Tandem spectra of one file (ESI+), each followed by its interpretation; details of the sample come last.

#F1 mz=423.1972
x:423.1967, RelativeIntensity:100.00, annotation:C20H32NaO8+ precursor / x:391.2086, RelativeIntensity:3.69 / x:387.1755, RelativeIntensity:4.32 / x:373.1988, RelativeIntensity:4.75 / x:331.1522, RelativeIntensity:3.64, annotation:C19H23O5+ (loss of CH9NaO3) / x:317.1714, RelativeIntensity:3.92, annotation:C19H25O4+ / x:313.1782, RelativeIntensity:4.55 / x:313.1405, RelativeIntensity:4.39, annotation:C19H21O4+ / x:271.1305, RelativeIntensity:4.38, annotation:C17H19O3+ / x:175.1104, RelativeIntensity:3.73, annotation:C12H15O+ / x:173.0948, RelativeIntensity:3.87, annotation:C12H13O+ / x:145.0999, RelativeIntensity:3.90, annotation:C11H13+ / x:135.0792, RelativeIntensity:3.75, annotation:C9H11O+ / x:133.1000, RelativeIntensity:4.50, annotation:C10H13+
Annotation: Composition C20H32NaO8+; not identified further. Another ion of the same compound would help confirm this. Eluted at 8.7 min.

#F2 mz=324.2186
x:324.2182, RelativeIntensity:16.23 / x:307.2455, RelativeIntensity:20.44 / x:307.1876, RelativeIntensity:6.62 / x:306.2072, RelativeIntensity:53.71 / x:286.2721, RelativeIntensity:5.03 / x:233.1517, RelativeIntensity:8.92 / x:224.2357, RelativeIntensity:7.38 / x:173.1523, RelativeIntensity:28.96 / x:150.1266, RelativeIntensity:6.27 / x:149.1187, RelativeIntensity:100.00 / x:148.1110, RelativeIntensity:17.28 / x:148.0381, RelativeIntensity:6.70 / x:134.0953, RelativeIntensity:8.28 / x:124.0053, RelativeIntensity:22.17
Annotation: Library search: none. Ranked ion formulas (unconfirmed): C15H34NO4S+ 0.24. Neutral losses: H2O to 306.2072. Low-mass fragments fit 173.1523 C10H21O2+, 150.1266 C10H16N+, 148.1110 C10H14N+, 134.0953 C9H12N+. Eluted at 8.1 min.

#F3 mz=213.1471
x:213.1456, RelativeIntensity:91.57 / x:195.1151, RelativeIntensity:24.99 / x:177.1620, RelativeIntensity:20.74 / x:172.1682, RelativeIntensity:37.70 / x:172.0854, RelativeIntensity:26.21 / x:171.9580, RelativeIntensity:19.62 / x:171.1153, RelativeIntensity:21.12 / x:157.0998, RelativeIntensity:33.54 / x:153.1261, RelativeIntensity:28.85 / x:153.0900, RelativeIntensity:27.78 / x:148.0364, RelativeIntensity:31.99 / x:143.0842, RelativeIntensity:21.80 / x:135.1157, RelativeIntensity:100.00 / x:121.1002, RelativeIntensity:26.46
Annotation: Ion C12H21O3+, likely [M+H]+ of C12H20O3; structure open. Eluted at 9.3 min.

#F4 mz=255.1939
x:237.1826, RelativeIntensity:18.03, annotation:C15H25O2+ (loss of H2O) / x:227.1410, RelativeIntensity:22.30 / x:223.1672, RelativeIntensity:18.44, annotation:C14H23O2+ (loss of CH4O) / x:214.2146, RelativeIntensity:31.13 / x:209.1309, RelativeIntensity:21.20 / x:205.1570, RelativeIntensity:22.08, annotation:C14H21O+ (loss of CH6O2) / x:195.1149, RelativeIntensity:18.16 / x:177.1623, RelativeIntensity:75.05, annotation:C13H21+ (loss of C2H6O3) / x:167.1419, RelativeIntensity:20.10, annotation:C11H19O+ (loss of C4H8O2) / x:163.1468, RelativeIntensity:23.33, annotation:C12H19+ (loss of C3H8O3) / x:149.1313, RelativeIntensity:24.06, annotation:C11H17+ / x:135.1157, RelativeIntensity:35.60, annotation:C10H15+ / x:130.1580, RelativeIntensity:100.00 / x:121.1003, RelativeIntensity:54.59, annotation:C9H13+
Annotation: Composition C15H27O3+; not identified further. Eluted at 9.3 min.
Candidates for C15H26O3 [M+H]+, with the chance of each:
6-Acetoxydihydrotheaspirane, CC(=O)OC1(C)CCCC(C)(C)C12CCC(C)O2: 0.46
COC(=O)C1C(O)CCC1C(C)CCC=C(C)C: 0.05
not listed: 0.49

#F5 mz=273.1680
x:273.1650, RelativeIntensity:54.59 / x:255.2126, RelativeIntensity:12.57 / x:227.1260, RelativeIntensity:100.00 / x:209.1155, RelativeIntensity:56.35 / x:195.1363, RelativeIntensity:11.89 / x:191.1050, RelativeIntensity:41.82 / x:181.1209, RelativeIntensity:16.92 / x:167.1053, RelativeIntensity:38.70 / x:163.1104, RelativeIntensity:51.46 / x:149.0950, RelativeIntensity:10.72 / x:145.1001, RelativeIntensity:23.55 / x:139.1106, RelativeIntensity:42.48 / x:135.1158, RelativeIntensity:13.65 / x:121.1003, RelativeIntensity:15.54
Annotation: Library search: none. Ranked ion formulas (unconfirmed): C14H25O5+ 0.84. Top candidate: [M+H]+ of C14H24O5. Under C14H25O5+: fragments: 227.1260 C12H19O4+, 209.1155 C12H17O3+, 195.1363 C12H19O2+, 191.1050 C12H15O2+, 181.1209 C11H17O2+, 167.1053 C10H15O2+, 163.1104 C11H15O+, 149.0950 C10H13O+, 145.1001 C11H13+, 139.1106 C9H15O+, 135.1158 C10H15+, 121.1003 C9H13+. Neutral losses: C2H6O to 227.1260. Eluted at 7.7 min.

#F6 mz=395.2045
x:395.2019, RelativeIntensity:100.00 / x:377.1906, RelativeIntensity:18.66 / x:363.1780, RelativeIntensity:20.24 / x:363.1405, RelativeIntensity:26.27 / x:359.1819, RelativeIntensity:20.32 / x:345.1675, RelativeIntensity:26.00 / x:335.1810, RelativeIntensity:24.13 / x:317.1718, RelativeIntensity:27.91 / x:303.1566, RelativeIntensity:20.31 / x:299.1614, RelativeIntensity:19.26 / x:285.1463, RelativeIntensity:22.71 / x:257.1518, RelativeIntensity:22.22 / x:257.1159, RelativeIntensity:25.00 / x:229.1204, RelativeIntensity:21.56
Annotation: Probably not a sample metabolite as such: calcium adduct ion, CaC15H35N2O7+. Eluted at 7.8 min.

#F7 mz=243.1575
x:229.1416, RelativeIntensity:100.00, annotation:C12H21O4+ (loss of CH2) / x:211.1310, RelativeIntensity:4.84, annotation:C12H19O3+ (loss of CH4O) / x:193.1207, RelativeIntensity:22.07, annotation:C12H17O2+ (loss of CH6O2) / x:175.1103, RelativeIntensity:30.96, annotation:C12H15O+ (loss of CH8O3) / x:165.1261, RelativeIntensity:40.23, annotation:C11H17O+ (loss of C2H6O3) / x:157.0999, RelativeIntensity:20.61, annotation:C12H13+ (loss of CH10O4) / x:151.1107, RelativeIntensity:2.38 / x:149.0947, RelativeIntensity:3.95 / x:147.1157, RelativeIntensity:84.42, annotation:C11H15+ (loss of C2H8O4) / x:133.1002, RelativeIntensity:8.80, annotation:C10H13+ / x:131.0846, RelativeIntensity:3.16 / x:129.0690, RelativeIntensity:4.20, annotation:C10H9+ / x:123.1159, RelativeIntensity:10.13, annotation:C9H15+ / x:121.1003, RelativeIntensity:7.02, annotation:C9H13+
Annotation: Tentatively the lipid FA 12:2;O2 methyl ester (C13H22O4, [M+H]+). Eluted at 7.8 min.

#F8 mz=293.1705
x:293.1702, RelativeIntensity:100.00, annotation:C15H26NaO4+ precursor / x:275.1984, RelativeIntensity:16.82 / x:275.1619, RelativeIntensity:17.74 / x:261.1469, RelativeIntensity:8.06 / x:247.1674, RelativeIntensity:7.76 / x:233.1518, RelativeIntensity:8.92, annotation:C15H21O2+ (loss of H5NaO2) / x:219.1361, RelativeIntensity:4.93, annotation:C14H19O2+ (loss of CH7NaO2) / x:215.1415, RelativeIntensity:6.59, annotation:C15H19O+ (loss of H7NaO3) / x:201.1255, RelativeIntensity:4.66, annotation:C14H17O+ (loss of CH9NaO3) / x:173.1310, RelativeIntensity:7.96, annotation:C13H17+ / x:159.1157, RelativeIntensity:7.71, annotation:C12H15+ / x:145.1003, RelativeIntensity:5.68, annotation:C11H13+ / x:133.1001, RelativeIntensity:5.65, annotation:C10H13+ / x:121.1003, RelativeIntensity:5.48, annotation:C9H13+
Annotation: Ion C15H26NaO4+, likely [M+Na]+ of C15H26O4; structure open. Another ion of the same compound would help confirm this. Eluted at 8.8 min.

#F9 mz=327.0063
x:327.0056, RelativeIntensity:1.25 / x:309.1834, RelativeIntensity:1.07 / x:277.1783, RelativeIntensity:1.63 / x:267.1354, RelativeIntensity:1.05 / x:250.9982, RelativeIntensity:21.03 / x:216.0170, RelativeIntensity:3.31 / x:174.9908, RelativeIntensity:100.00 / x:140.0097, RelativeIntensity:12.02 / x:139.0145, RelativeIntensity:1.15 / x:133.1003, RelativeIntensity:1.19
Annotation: Tentatively Tris(1-chloro-2-propyl)phosphate, CC(CCl)OP(=O)(OC(C)CCl)OC(C)CCl (C9H18Cl3O4P, [M+H]+). Eluted at 8.2 min.
Candidates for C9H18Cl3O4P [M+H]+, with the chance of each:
Tris(1-chloro-2-propyl)phosphate, CC(CCl)OP(=O)(OC(C)CCl)OC(C)CCl: 0.51
Tris(2-chloropropyl) phosphate, CC(Cl)COP(=O)(OCC(C)Cl)OCC(C)Cl: 0.14
Tris(3-chloropropyl) phosphate, O=P(OCCCCl)(OCCCCl)OCCCCl: 0.05
bis(1-chloropropan-2-yl) 2-chloropropyl phosphate, CC(Cl)COP(=O)(OC(C)CCl)OC(C)CCl: 0.05
1-chloropropan-2-yl bis(3-chloropropyl) phosphate, CC(CCl)OP(=O)(OCCCCl)OCCCCl: 0.04
not listed: 0.21

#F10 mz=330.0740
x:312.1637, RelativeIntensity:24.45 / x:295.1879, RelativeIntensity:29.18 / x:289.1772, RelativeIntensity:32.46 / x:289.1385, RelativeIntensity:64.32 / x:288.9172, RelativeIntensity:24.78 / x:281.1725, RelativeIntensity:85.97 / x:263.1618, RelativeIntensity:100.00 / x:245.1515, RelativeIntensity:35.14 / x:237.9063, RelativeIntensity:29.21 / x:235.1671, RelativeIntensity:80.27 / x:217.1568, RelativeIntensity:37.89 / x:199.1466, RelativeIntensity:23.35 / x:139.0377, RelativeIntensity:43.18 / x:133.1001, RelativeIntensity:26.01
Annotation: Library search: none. No confident formula. Low-mass fragments fit 139.0377 C7H7O3+, 133.1001 C10H13+. Eluted at 7.9 min.

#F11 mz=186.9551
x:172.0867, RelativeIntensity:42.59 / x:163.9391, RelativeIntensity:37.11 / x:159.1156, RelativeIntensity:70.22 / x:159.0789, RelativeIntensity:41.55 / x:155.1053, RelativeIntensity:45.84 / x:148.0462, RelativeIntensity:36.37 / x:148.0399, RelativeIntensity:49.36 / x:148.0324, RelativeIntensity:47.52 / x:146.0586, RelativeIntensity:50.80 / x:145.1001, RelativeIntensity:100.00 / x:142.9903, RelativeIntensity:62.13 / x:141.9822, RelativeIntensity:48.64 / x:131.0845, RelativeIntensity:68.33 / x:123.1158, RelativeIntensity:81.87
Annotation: Likely inorganic or metal-containing ion. This scan alone may not settle the call. Eluted at 7.8 min.

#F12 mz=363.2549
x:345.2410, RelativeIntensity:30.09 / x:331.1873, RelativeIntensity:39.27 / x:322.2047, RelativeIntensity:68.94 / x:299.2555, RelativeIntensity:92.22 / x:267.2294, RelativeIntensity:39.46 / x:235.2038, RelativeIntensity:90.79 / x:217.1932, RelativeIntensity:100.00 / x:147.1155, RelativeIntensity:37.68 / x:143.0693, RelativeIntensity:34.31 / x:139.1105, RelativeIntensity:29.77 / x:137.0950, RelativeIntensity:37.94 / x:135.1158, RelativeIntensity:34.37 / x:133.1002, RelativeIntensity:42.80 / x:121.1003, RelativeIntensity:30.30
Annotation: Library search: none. No confident formula. Low-mass fragments fit 147.1155 C11H15+, 143.0693 C7H11O3+, 139.1105 C9H15O+, 137.0950 C9H13O+, 135.1158 C10H15+, 133.1002 C10H13+, 121.1003 C9H13+. Eluted at 9.5 min.

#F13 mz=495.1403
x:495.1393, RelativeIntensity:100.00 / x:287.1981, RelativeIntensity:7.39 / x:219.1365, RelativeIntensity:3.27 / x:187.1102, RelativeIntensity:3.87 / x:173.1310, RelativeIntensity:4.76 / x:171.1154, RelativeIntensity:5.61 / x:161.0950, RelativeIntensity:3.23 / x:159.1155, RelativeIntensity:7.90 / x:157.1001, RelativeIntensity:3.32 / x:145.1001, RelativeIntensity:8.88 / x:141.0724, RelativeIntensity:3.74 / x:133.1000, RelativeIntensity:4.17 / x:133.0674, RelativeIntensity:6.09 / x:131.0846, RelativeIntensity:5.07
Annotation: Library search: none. Ranked ion formulas (unconfirmed): C22H27N2O9S+ 0.39. Low-mass fragments fit 173.1310 C13H17+, 171.1154 C13H15+, 159.1155 C12H15+, 157.1001 C12H13+, 145.1001 C11H13+, 133.1000 C10H13+, 131.0846 C10H11+. Eluted at 7.6 min.

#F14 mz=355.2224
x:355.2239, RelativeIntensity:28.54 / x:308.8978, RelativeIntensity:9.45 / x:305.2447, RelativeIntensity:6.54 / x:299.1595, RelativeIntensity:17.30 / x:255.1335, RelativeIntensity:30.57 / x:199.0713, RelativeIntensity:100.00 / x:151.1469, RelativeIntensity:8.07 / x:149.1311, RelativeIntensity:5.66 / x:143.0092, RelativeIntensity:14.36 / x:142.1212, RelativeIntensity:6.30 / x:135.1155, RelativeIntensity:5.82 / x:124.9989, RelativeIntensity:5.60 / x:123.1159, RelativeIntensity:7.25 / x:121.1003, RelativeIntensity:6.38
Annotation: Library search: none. Ranked ion formulas (unconfirmed): C16H36O6P+ 0.76; C21H32NaO3+ 0.19. Top candidate: [M+H]+ of C16H35O6P. Under C16H36O6P+: peaks explained: 299.1595 C12H28O6P+, 255.1335 C10H24O5P+, 199.0713 C6H16O5P+, 151.1469 C11H19+, 149.1311 C11H17+, 143.0092 C2H8O5P+, 135.1155 C10H15+, 124.9989 C2H6O4P+, 123.1159 C9H15+, 121.1003 C9H13+. Neutral losses: C4H8 to 299.1595. Eluted at 9.5 min.

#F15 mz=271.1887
x:271.1863, RelativeIntensity:44.73, annotation:C15H27O4+ precursor / x:253.1199, RelativeIntensity:30.83 / x:235.1674, RelativeIntensity:100.00, annotation:C15H23O2+ (loss of 2 H2O) / x:211.1463, RelativeIntensity:26.63 / x:211.1101, RelativeIntensity:35.89 / x:207.1726, RelativeIntensity:32.32, annotation:C14H23O+ (loss of CH2O2 + H2O) / x:207.1363, RelativeIntensity:44.73, annotation:C13H19O2+ (loss of C2H8O2) / x:189.1622, RelativeIntensity:26.89, annotation:C14H21+ (loss of CH6O4) / x:189.1258, RelativeIntensity:42.49, annotation:C13H17O+ (loss of C2H10O3) / x:171.1155, RelativeIntensity:34.80, annotation:C13H15+ / x:161.1313, RelativeIntensity:44.85, annotation:C12H17+ / x:147.1158, RelativeIntensity:34.83, annotation:C11H15+ / x:133.1000, RelativeIntensity:44.26, annotation:C10H13+ / x:123.0795, RelativeIntensity:28.33, annotation:C8H11O+
Annotation: Ion C15H27O4+, likely [M+H]+ of C15H26O4; structure open. Eluted at 7.9 min.

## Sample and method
Listed for the study as a whole: Synechococcus, environmental samples
MS platform: Orbitrap Fusion
Preparation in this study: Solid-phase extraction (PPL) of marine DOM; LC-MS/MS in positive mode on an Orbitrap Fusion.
Sample: method: positive mode MS2, Orbitrap Fusion; material: marine DOM (PPL extract)
Title: DOM Interlab-LCMS 2021 - lab20
MassIVE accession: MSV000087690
